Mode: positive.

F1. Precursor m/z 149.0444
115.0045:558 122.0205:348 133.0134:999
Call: Likely formula C5H8O5 ([M+H]+, ion C5H9O5+). It comes off at 3.1 min.
Candidates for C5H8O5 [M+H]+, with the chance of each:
- Ribono-1,4-lactone, O=C1OC(CO)C(O)C1O, p=30%
- not listed, p=70%
Fragment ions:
- m/z 133.0134 C4H5O5+

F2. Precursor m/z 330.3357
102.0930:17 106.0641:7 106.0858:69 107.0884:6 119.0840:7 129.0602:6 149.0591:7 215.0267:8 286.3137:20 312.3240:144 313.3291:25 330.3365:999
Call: The ion is C20H44NO2+. It comes off at 6.1 min.

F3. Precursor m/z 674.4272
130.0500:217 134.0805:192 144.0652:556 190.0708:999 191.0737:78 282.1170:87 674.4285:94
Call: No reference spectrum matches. Formula: undetermined. Small ions: 144.0652 C6H10NO3+, 130.0500 C5H8NO3+. It comes off at 6.9 min.

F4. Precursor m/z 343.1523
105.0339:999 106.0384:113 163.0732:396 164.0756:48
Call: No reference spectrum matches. Formula candidates: C18H24NaO5+ (score 0.13, explains 90%). It comes off at 6.2 min.

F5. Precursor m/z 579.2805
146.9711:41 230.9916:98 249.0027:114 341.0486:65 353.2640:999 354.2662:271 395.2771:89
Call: The ion is C25H48NaO11S+. This ion alone may not settle the call. It comes off at 5.9 min.

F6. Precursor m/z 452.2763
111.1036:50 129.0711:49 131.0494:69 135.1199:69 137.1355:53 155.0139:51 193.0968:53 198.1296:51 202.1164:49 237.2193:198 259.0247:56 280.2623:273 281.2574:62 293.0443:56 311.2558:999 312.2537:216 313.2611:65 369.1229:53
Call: The ion is C21H43NO7P+. This scan alone may not settle the call. It comes off at 5.9 min.

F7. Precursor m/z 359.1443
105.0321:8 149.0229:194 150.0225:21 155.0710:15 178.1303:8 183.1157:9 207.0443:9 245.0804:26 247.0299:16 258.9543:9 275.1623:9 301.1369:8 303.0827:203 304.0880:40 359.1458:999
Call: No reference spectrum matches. Formula: undetermined. Neutral losses: C4H8 to 303.0827. Small ions: 155.0710 C8H11O3+. It comes off at 6.4 min.

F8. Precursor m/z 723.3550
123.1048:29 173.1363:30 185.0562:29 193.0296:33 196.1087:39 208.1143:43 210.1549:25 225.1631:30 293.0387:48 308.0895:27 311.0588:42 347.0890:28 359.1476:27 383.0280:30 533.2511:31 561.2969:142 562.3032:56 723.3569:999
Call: Ion formula probably C35H56NaO14+. This scan alone may not settle the call. It comes off at 5.5 min.

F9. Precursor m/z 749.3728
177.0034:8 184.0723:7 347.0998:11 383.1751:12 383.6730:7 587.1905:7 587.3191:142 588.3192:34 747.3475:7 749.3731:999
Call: Ion formula probably C37H58NaO14+. This scan alone may not settle the call. It comes off at 5.7 min.
Fragment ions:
- m/z 177.0034 C5H5O7+
- m/z 587.3191 C31H48NaO9+
- m/z 749.3731 C37H58NaO14+ (precursor)

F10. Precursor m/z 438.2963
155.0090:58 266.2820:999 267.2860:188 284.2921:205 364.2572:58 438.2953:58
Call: Ion formula probably C21H45NO6P+. This scan alone may not settle the call. It comes off at 6.1 min.

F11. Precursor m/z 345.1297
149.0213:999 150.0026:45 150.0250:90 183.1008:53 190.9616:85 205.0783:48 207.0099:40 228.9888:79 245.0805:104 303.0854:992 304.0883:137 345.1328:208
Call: Ion formula probably C17H22NaO6+. The call may need more than this one scan. It comes off at 6.0 min.
Fragment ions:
- m/z 149.0213 C6H6NaO3+
- m/z 183.1008 C10H15O3+
- m/z 245.0805 C14H13O4+
- m/z 303.0854 C14H16NaO6+
- m/z 345.1328 C17H22NaO6+ (precursor)

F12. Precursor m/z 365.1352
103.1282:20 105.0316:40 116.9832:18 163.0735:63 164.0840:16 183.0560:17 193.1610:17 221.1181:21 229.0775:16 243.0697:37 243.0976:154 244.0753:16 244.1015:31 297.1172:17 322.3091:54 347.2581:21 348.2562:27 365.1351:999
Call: Ion formula probably C20H22NaO5+. This ion alone may not settle the call. It comes off at 6.2 min.

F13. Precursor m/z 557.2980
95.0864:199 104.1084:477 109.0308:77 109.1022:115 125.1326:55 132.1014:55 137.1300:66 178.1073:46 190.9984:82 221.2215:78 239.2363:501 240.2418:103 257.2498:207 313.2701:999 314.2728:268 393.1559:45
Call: The ion is C25H49O11S+. This scan alone may not settle the call. It comes off at 6.0 min.

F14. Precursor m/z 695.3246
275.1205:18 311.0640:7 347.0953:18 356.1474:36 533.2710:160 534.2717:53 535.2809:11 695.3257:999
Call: Ion formula probably C33H52NaO14+. It comes off at 5.1 min.
Fragment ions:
- m/z 347.0953 C12H20NaO10+
- m/z 356.1474 C17H24O8+•
- m/z 533.2710 C27H42NaO9+
- m/z 695.3257 C33H52NaO14+ (precursor)

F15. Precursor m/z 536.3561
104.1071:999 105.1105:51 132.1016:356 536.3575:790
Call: [M+H]+ of C30H49NO7; a weak lead is LDGCC 20:5, CCC=CCC=CCC=CCC=CCC=CCCCC(=O)OCC(O)COC(OCC[N+](C)(C)C)C(=O)[O-] or something close to it. This scan alone may not settle the call. It comes off at 5.8 min.
Candidates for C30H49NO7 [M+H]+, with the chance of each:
- LDGCC 20:5, CCC=CCC=CCC=CCC=CCC=CCCCC(=O)OCC(O)COC(OCC[N+](C)(C)C)C(=O)[O-], p=28%
- not listed, p=72%
Fragment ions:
- m/z 104.1071 C5H14NO+
- m/z 132.1016 C6H14NO2+
- m/z 536.3575 C30H50NO7+ (precursor)

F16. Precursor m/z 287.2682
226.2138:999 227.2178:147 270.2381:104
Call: Ion formula probably C16H35N2O2+. This scan alone may not settle the call. Some main peaks are unassigned, so the spectrum may be mixed. It comes off at 4.7 min.

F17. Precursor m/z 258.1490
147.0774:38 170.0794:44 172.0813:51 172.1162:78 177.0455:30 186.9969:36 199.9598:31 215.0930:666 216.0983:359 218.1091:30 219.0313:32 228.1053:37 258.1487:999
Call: Ion formula probably C16H20NO2+. This scan alone may not settle the call. It comes off at 4.0 min.

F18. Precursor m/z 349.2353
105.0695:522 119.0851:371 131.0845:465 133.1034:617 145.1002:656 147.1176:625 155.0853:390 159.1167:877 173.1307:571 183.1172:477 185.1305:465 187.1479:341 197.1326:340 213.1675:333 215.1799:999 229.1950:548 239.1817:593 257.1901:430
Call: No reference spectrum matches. Formula: undetermined. Small ions: 159.1167 C12H15+, 147.1176 C11H15+, 119.0851 C9H11+, 105.0695 C8H9+. It comes off at 5.2 min.

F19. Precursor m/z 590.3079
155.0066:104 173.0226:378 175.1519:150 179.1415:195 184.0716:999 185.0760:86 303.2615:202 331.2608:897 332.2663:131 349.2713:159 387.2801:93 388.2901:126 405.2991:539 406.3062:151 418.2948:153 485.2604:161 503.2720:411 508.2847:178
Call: Likely formula C28H48NO10P ([M+H]+, ion C28H49NO10P+). It comes off at 5.2 min.

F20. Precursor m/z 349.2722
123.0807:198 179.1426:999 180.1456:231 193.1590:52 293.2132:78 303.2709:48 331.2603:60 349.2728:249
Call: Likely formula C22H36O3 ([M+H]+, ion C22H37O3+). This scan alone may not settle the call. It comes off at 7.4 min.
Candidates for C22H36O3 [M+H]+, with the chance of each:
- CCCC=Cc1oc(CCCCCCCCCCC(=O)O)c(C)c1C, p=30%
- not listed, p=70%
Fragment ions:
- m/z 123.0807 C8H11O+
- m/z 179.1426 C12H19O+
- m/z 193.1590 C13H21O+
- m/z 349.2728 C22H37O3+ (precursor)

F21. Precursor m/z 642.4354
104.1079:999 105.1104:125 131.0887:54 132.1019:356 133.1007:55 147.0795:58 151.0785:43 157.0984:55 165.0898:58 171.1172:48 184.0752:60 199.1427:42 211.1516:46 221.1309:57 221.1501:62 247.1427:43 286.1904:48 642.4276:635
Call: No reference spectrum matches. Formula: undetermined. Small ions: 133.1007 C10H13+, 132.1019 C6H14NO2+. It comes off at 6.8 min.

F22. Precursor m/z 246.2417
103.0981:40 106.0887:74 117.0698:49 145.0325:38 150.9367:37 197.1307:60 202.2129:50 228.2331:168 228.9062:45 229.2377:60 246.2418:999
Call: The ion is C14H32NO2+. This scan alone may not settle the call. It comes off at 4.3 min.

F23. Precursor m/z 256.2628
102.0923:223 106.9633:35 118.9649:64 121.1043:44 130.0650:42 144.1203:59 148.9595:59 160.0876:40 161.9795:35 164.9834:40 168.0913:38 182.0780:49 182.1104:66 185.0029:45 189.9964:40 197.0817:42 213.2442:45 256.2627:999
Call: Ion formula probably C16H34NO+. This scan alone may not settle the call. It comes off at 7.2 min.

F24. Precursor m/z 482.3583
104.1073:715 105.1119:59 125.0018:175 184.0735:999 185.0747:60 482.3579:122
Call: Probably LPC O-16:0, C24H52NO6P, as [M+H]+. It comes off at 6.2 min.
Fragment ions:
- m/z 104.1073 C5H14NO+
- m/z 184.0735 C5H15NO4P+
- m/z 482.3579 C24H53NO6P+ (precursor)

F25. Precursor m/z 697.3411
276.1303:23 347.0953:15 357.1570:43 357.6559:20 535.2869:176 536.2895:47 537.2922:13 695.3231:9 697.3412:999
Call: Likely formula C33H54O14 ([M+Na]+, ion C33H54NaO14+). It comes off at 5.3 min.
Fragment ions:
- m/z 347.0953 C12H20NaO10+
- m/z 535.2869 C27H44NaO9+
- m/z 697.3412 C33H54NaO14+ (precursor)

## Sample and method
Species named by the depositors: Coral
Instrument: Q Exactive
Material: whole coral
Project: Coral Organelles
